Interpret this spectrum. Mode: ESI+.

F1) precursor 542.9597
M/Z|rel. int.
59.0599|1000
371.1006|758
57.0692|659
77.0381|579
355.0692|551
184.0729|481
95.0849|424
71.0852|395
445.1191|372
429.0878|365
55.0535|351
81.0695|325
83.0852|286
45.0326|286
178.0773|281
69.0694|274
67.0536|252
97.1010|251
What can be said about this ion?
Fragments with one fitting formula: 97.1010 C7H13+, 83.0852 C6H11+, 81.0695 C6H9+, 71.0852 C5H11+. No formula scored well. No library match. RT = 17.6 min

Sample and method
Source given for the study: Water
This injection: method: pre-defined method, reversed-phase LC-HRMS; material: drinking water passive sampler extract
